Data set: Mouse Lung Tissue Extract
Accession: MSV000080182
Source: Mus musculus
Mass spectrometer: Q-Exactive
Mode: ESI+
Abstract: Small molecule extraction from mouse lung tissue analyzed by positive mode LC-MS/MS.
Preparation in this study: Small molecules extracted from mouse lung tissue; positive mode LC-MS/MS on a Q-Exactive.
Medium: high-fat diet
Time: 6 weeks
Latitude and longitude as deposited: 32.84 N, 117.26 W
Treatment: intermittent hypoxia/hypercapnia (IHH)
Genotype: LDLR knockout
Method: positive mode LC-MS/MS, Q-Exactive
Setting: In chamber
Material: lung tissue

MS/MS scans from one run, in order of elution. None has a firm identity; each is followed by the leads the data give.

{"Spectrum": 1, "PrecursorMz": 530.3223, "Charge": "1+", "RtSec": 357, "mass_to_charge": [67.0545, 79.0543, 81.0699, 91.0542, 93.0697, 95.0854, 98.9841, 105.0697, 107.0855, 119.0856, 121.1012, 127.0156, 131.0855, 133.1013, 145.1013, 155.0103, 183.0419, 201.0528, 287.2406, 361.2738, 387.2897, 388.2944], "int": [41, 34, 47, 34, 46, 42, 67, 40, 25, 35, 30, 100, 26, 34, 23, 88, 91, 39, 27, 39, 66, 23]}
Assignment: Low-mass fragments fit 119.0856 C9H11+, 105.0697 C8H9+, 95.0854 C7H11+, 93.0697 C7H9+, 91.0542 C7H7+, 81.0699 C6H9+, 79.0543 C6H7+, 67.0545 C5H7+. Possible markers: 91.0542 (benzyl or tropylium). Candidate ion formulas, none certain: C27H49NO7P+ 0.42; C25H50NNaO7P+ 0.25.

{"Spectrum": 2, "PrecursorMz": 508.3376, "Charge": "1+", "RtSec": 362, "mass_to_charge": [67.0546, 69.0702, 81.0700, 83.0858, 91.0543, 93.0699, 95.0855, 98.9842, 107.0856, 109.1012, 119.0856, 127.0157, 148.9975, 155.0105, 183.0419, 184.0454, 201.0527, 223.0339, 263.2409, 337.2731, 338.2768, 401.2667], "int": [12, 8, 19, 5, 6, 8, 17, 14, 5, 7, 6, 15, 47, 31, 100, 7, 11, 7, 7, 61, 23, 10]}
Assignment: Ion formula probably C25H51NO7P+. Estimated probability 0.67.

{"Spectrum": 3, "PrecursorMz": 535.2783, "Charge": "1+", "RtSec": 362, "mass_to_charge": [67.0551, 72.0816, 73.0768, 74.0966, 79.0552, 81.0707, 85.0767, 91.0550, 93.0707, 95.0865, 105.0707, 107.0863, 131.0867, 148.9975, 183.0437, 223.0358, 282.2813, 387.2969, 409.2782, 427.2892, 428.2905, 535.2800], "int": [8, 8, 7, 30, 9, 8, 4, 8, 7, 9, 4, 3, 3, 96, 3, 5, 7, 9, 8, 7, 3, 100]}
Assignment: Low-mass fragments fit 95.0865 C7H11+, 91.0550 C7H7+, 81.0707 C6H9+, 79.0552 C6H7+, 74.0966 C4H12N+, 73.0768 C3H9N2+, 72.0816 C4H10N+, 67.0551 C5H7+.

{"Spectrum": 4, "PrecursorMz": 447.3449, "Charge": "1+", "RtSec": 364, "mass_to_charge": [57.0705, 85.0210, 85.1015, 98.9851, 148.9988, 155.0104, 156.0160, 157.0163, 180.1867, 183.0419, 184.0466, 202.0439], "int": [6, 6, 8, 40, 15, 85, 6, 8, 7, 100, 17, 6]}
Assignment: Ion formula probably C28H47O4+. A better scan would help confirm this. Much of the strong signal is not assigned to this ion.

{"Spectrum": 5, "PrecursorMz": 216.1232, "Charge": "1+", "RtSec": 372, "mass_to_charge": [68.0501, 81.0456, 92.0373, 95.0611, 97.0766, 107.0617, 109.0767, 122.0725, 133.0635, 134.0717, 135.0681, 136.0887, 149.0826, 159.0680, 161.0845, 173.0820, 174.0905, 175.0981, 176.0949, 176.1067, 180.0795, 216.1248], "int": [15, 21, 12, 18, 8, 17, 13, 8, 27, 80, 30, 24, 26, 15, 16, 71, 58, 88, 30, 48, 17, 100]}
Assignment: Low-mass fragments fit 109.0767 C6H9N2+, 97.0766 C5H9N2+, 95.0611 C5H7N2+, 81.0456 C4H5N2+, 68.0501 C4H6N+.

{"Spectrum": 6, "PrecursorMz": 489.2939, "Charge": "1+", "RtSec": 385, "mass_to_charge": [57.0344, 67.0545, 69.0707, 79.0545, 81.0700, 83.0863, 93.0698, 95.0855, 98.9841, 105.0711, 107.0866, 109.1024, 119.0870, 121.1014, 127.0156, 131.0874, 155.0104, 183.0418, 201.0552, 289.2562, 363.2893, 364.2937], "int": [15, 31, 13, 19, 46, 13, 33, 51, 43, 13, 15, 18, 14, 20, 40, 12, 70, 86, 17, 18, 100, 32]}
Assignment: C25H46O7P+; most likely C25H45O7P as [M+H]+. No structure assigned. Class: Glycerophospholipids. Estimated probability 0.80.
Candidates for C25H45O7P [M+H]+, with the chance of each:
- CCC=CCC=CCC=CCCCCCCCCCC(=O)OCC(O)COP(=O)(O)OCC (in silico), p=0.16
- not listed, p=0.84

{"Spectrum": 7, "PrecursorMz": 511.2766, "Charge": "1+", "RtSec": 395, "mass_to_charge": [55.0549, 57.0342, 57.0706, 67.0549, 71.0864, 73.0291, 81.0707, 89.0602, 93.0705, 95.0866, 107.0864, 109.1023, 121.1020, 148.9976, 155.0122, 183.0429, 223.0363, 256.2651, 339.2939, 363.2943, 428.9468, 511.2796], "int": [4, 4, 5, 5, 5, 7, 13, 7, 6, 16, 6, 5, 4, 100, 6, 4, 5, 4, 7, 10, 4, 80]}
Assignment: Ion formula probably C25H45NaO7P+. This ion alone may not settle the call. Estimated probability 0.58.

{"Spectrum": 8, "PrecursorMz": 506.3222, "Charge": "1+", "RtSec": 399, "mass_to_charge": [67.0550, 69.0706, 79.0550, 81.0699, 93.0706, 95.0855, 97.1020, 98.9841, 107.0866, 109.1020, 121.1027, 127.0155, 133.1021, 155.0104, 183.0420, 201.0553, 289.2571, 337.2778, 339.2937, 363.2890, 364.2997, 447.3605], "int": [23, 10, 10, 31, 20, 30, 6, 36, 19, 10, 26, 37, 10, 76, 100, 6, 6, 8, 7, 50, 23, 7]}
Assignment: Low-mass fragments fit 109.1020 C8H13+, 107.0866 C8H11+, 95.0855 C7H11+, 93.0706 C7H9+, 81.0699 C6H9+, 79.0550 C6H7+, 69.0706 C5H9+, 67.0550 C5H7+. Candidate ion formulas, none certain: C25H49NO7P+ 0.24.

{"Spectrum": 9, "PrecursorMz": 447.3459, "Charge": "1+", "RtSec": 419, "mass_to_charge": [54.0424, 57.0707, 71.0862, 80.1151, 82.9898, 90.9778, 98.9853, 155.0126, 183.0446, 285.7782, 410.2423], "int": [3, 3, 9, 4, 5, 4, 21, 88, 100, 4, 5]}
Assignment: Low-mass fragments fit 71.0862 C5H11+. Candidate ion formulas, none certain: C28H47O4+ 0.71. If right, neutral C28H46O4, [M+H]+.

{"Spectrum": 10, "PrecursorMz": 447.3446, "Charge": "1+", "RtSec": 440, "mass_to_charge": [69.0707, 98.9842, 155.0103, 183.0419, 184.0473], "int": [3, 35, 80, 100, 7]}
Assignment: Candidate ion formulas, none certain: C26H48NaO4+ 0.11.

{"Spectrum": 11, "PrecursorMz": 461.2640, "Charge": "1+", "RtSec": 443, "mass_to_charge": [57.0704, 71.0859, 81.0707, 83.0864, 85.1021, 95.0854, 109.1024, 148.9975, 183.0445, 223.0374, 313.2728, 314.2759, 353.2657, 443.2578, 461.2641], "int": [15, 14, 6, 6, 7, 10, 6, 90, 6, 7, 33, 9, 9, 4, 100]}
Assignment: [M+Na]+ of C21H43O7P; a weak lead is CCCCCCCCCCCCCCCC(=O)OCC(O)COP(=O)(O)OCC or something close to it. Class: Glycerophospholipids. Estimated probability 0.53.
Candidates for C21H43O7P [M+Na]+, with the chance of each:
- CCCCCCCCCCCCCCCC(=O)OCC(O)COP(=O)(O)OCC, p=0.53
- CCCCCCCCCCCCCCCC(=O)OCC(O)COP(=O)(OC)OC, p=0.24
- not listed, p=0.23

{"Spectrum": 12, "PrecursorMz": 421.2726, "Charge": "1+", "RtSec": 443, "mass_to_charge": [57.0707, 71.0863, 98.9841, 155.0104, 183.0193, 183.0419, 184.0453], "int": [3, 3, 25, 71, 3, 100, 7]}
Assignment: Ion formula probably C21H42O6P+. Estimated probability 0.58.

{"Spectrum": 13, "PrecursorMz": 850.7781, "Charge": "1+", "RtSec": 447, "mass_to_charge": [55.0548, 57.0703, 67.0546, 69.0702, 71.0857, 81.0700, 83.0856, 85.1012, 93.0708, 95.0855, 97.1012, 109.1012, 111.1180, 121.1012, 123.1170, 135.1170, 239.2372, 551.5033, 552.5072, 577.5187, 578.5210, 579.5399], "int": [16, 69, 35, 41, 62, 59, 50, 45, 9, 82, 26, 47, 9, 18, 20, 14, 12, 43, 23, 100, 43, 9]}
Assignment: Low-mass fragments fit 109.1012 C8H13+, 95.0855 C7H11+, 85.1012 C6H13+, 83.0856 C6H11+, 81.0700 C6H9+, 71.0857 C5H11+, 69.0702 C5H9+, 57.0703 C4H9+.

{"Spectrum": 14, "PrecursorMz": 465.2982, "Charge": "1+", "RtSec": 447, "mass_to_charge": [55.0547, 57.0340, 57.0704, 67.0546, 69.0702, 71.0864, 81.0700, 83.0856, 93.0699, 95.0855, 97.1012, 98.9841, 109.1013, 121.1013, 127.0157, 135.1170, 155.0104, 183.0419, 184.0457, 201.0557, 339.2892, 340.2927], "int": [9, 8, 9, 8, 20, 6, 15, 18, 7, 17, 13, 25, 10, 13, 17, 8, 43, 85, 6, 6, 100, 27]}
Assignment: [M+H]+ of C23H45O7P; a weak lead is CCCCCCCCC=CCCCCCCCC(=O)OCC(O)COP(=O)(O)OCC or something close to it. Class: Glycerophospholipids. Estimated probability 0.52.
Candidates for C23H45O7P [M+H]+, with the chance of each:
- CCCCCCCCC=CCCCCCCCC(=O)OCC(O)COP(=O)(O)OCC, p=0.32
- CCCCCCCCC=CCCCCCCCC(=O)OCC(O)COP(=O)(OC)OC, p=0.10
- not listed, p=0.58

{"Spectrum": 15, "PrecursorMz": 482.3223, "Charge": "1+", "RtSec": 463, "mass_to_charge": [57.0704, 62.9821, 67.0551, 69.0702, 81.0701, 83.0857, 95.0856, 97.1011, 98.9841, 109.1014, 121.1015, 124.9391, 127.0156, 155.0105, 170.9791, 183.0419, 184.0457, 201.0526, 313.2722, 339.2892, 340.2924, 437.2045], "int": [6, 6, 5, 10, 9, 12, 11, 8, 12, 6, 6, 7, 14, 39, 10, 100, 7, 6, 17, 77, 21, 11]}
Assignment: Ion formula probably C23H49NO7P+. Estimated probability 0.66.
Candidates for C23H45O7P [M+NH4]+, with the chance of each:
- CCCCCCCCC=CCCCCCCCC(=O)OCC(O)COP(=O)(O)OCC, p=0.45
- CCCCCCCCC=CCCCCCCCC(=O)OCC(O)COP(=O)(OC)OC, p=0.04
- not listed, p=0.51

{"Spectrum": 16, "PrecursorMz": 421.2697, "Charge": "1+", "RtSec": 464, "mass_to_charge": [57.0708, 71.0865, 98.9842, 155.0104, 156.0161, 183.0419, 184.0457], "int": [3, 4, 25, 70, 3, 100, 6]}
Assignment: Ion formula probably C21H42O6P+. Estimated probability 0.58.

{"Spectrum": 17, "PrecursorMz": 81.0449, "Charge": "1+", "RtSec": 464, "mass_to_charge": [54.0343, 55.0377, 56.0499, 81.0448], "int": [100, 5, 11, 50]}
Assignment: Neutral losses: HCN to 54.0343. C4H5N2+; most likely C4H4N2 as [M+H]+. No structure assigned. Estimated probability 0.88.
Candidates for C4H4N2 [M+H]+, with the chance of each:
- Pyrimidine, c1cncnc1, p=0.05
- Pyrazine, c1cnccn1, p=0.05
- Pyridazine, c1ccnnc1, p=0.05
- not listed, p=0.85
